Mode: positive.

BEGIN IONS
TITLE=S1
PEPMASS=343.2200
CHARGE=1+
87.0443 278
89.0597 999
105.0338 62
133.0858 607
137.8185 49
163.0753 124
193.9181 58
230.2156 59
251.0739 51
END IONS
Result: Low-mass fragments fit 89.0597 C4H9O2+, 87.0443 C4H7O2+. Possible markers: 89.0597 (polyethylene glycol unit). RT 288 s.

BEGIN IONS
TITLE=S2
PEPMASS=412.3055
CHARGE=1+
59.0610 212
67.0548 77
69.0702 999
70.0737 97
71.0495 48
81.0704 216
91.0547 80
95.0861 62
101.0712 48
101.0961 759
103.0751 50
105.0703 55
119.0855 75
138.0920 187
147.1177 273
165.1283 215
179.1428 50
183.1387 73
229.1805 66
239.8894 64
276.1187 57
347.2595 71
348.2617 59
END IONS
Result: Tentative composition C23H42NO5+. RT 295 s.
Assigned peaks: 347.2595: C22H35O3+ | 229.1805: C13H25O3+ | 183.1387: C11H19O2+ | 179.1428: C12H19O+ | 165.1283: C11H17O+ | 147.1177: C11H15+ | 138.0920: C8H12NO+ | 119.0855: C9H11+ | 105.0703: C8H9+ | 103.0751: C5H11O2+ | 101.0961: C6H13O+ | 95.0861: C7H11+ | 91.0547: C7H7+ | 81.0704: C6H9+ | 71.0495: C4H7O+ | 69.0702: C5H9+ | 67.0548: C5H7+

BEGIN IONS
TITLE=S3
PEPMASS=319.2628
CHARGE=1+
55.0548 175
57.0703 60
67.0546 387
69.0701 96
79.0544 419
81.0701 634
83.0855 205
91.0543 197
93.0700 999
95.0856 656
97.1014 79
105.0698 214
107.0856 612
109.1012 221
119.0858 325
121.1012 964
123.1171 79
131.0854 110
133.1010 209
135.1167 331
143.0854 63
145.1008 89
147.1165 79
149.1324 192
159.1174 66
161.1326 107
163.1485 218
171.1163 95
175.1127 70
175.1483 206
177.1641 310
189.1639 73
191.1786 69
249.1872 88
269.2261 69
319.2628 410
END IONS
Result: Tentatively the lipid FA 20:3;O methyl ester (C21H36O3, [M+H-H2O]+). RT 313 s.
Assigned peaks: 319.2628: C21H35O2+ precursor | 269.2261: C20H29+ | 191.1786: C14H23+ | 189.1639: C14H21+ | 177.1641: C13H21+ | 175.1483: C13H19+ | 175.1127: C12H15O+ | 171.1163: C13H15+ | 163.1485: C12H19+ | 161.1326: C12H17+ | 159.1174: C12H15+ | 149.1324: C11H17+ | 147.1165: C11H15+ | 145.1008: C11H13+ | 143.0854: C11H11+ | 135.1167: C10H15+ | 133.1010: C10H13+ | 131.0854: C10H11+ | 123.1171: C9H15+ | 121.1012: C9H13+ | 119.0858: C9H11+ | 109.1012: C8H13+ | 107.0856: C8H11+ | 105.0698: C8H9+ | 97.1014: C7H13+ | 95.0856: C7H11+ | 93.0700: C7H9+ | 91.0543: C7H7+ | 83.0855: C6H11+ | 81.0701: C6H9+ | 79.0544: C6H7+ | 69.0701: C5H9+ | 67.0546: C5H7+ | 57.0703: C4H9+ | 55.0548: C4H7+

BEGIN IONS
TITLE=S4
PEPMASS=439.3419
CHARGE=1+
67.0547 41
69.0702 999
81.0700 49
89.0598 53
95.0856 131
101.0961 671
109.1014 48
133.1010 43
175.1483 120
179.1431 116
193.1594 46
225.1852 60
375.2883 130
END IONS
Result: Tentative composition C26H47O5+. Another ion of the same compound would help confirm this. RT 321 s.
Assigned peaks: 375.2883: C24H39O3+ | 225.1852: C14H25O2+ | 193.1594: C13H21O+ | 179.1431: C12H19O+ | 175.1483: C13H19+ | 133.1010: C10H13+ | 109.1014: C8H13+ | 101.0961: C6H13O+ | 95.0856: C7H11+ | 81.0700: C6H9+ | 69.0702: C5H9+ | 67.0547: C5H7+

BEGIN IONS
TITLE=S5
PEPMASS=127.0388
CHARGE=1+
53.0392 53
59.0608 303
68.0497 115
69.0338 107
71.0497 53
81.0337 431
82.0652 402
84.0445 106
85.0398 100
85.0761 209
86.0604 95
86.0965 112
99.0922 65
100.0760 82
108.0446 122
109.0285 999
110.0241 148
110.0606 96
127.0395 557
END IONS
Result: Mass differences fit H2O to 109.0285, CH2O2 to 81.0337. Low-mass fragments fit 85.0398 C3H5N2O+, 81.0337 C5H5O+, 71.0497 C4H7O+, 69.0338 C4H5O+, 53.0392 C4H5+. RT 329 s.

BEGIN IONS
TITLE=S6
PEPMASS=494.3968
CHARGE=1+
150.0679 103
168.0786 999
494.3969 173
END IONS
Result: Tentative composition C26H57NO5P+. RT 296 s.
Assigned peaks: 494.3969: C26H57NO5P+ precursor | 168.0786: C5H15NO3P+

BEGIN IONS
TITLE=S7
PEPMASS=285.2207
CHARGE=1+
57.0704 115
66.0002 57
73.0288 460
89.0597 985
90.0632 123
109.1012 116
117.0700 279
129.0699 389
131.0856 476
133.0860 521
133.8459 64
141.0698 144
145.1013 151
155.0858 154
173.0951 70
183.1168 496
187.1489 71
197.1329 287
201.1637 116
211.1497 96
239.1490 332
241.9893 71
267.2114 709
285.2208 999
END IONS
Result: Composition C20H29O+; not identified further. RT 306 s.
Assigned peaks: 285.2208: C20H29O+ precursor | 267.2114: C20H27+ | 201.1637: C15H21+ | 197.1329: C15H17+ | 187.1489: C14H19+ | 183.1168: C14H15+ | 173.0951: C12H13O+ | 155.0858: C12H11+ | 145.1013: C11H13+ | 141.0698: C11H9+ | 131.0856: C10H11+ | 129.0699: C10H9+ | 117.0700: C9H9+ | 109.1012: C8H13+ | 57.0704: C4H9+

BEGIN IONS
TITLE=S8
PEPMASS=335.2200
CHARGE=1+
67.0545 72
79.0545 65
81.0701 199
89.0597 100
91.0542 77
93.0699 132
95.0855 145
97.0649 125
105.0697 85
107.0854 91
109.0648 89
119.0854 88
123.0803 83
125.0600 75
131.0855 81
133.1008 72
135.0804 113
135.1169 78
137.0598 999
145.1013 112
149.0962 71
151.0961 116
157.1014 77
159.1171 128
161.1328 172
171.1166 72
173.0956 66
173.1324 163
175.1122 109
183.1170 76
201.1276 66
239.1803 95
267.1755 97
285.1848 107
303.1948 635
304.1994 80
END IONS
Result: Ion C20H31O4+, likely [M+H]+ of C20H30O4; structure open. RT 293 s.
Assigned peaks: 303.1948: C19H27O3+ | 285.1848: C19H25O2+ | 267.1755: C19H23O+ | 239.1803: C18H23+ | 201.1276: C14H17O+ | 183.1170: C14H15+ | 175.1122: C12H15O+ | 173.1324: C13H17+ | 173.0956: C12H13O+ | 171.1166: C13H15+ | 161.1328: C12H17+ | 159.1171: C12H15+ | 157.1014: C12H13+ | 151.0961: C6H15O4+ | 149.0962: C10H13O+ | 145.1013: C11H13+ | 137.0598: C8H9O2+ | 135.1169: C10H15+ | 135.0804: C9H11O+ | 133.1008: C10H13+ | 131.0855: C10H11+ | 125.0600: C7H9O2+ | 123.0803: C8H11O+ | 119.0854: C9H11+ | 109.0648: C7H9O+ | 107.0854: C8H11+ | 105.0697: C8H9+ | 97.0649: C6H9O+ | 95.0855: C7H11+ | 93.0699: C7H9+ | 91.0542: C7H7+ | 81.0701: C6H9+ | 79.0545: C6H7+ | 67.0545: C5H7+

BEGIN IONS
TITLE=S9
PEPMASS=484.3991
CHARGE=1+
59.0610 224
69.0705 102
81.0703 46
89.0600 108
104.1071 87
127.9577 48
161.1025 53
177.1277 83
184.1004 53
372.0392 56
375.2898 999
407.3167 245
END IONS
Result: Low-mass fragments fit 104.1071 C5H14NO+, 89.0600 C4H9O2+, 69.0705 C5H9+, 59.0610 C2H7N2+. RT 328 s.

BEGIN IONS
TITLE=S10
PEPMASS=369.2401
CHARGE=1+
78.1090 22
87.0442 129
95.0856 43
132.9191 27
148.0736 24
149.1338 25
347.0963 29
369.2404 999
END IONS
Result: Tentative composition C24H33O3+. This scan alone may not settle the call. RT 292 s.
Assigned peaks: 369.2404: C24H33O3+ precursor | 95.0856: C7H11+ | 87.0442: C4H7O2+

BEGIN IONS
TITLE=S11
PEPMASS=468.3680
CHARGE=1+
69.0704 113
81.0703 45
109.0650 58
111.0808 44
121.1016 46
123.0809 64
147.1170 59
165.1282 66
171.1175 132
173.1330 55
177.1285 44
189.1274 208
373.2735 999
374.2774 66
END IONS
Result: Tentative composition C27H50NO5+. RT 284 s.
Assigned peaks: 373.2735: C24H37O3+ | 189.1274: C13H17O+ | 173.1330: C13H17+ | 171.1175: C13H15+ | 165.1282: C11H17O+ | 147.1170: C11H15+ | 123.0809: C8H11O+ | 121.1016: C9H13+ | 111.0808: C7H11O+ | 109.0650: C7H9O+ | 81.0703: C6H9+ | 69.0704: C5H9+

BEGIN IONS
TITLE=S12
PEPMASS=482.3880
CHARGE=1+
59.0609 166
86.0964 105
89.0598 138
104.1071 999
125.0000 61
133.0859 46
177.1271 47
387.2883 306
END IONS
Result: Low-mass fragments fit 104.1071 C5H14NO+, 89.0598 C4H9O2+, 86.0964 C5H12N+, 59.0609 C2H7N2+. Possible markers: 104.1071 (choline). RT 320 s.

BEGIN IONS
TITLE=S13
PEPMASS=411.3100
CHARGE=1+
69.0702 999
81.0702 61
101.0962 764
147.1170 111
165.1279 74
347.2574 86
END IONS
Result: Tentative composition C24H43O5+. RT 297 s.
Assigned peaks: 347.2574: C22H35O3+ | 165.1279: C11H17O+ | 147.1170: C11H15+ | 101.0962: C6H13O+ | 81.0702: C6H9+ | 69.0702: C5H9+

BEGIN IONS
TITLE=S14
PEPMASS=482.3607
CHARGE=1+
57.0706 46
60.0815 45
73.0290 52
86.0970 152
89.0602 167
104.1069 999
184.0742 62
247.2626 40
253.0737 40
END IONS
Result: Tentatively the lipid LPC O-16:0 (C24H52NO6P, [M+H]+). RT 335 s.
Assigned peaks: 184.0742: C5H15NO4P+ | 104.1069: C5H14NO+ | 86.0970: C5H12N+ | 73.0290: C3H5O2+ | 60.0815: C3H10N+ | 57.0706: C4H9+

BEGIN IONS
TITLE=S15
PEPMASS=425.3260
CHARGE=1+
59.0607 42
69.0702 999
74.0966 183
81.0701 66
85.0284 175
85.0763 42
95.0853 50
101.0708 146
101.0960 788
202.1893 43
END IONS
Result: Composition C25H45O5+; not identified further. This scan alone may not settle the call. RT 282 s.
Assigned peaks: 101.0960: C6H13O+ | 95.0853: C7H11+ | 85.0284: C4H5O2+ | 81.0701: C6H9+ | 69.0702: C5H9+

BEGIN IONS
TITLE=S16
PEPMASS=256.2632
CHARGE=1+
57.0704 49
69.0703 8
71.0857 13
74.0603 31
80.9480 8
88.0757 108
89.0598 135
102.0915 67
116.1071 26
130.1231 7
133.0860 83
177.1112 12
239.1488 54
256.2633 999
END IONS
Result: Composition C16H34NO+; not identified further. Likely class: Fatty Acyls. RT 314 s.
Assigned peaks: 256.2633: C16H34NO+ precursor | 130.1231: C7H16NO+ | 116.1071: C6H14NO+ | 102.0915: C5H12NO+ | 88.0757: C4H10NO+ | 74.0603: C3H8NO+ | 71.0857: C5H11+ | 69.0703: C5H9+ | 57.0704: C4H9+

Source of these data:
Source given for the study: environmental samples
Instrument: Q Exactive
Preparation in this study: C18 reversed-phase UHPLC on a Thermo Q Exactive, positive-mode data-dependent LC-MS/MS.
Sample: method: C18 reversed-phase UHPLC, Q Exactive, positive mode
Dataset: EMP 500 Metabolomics
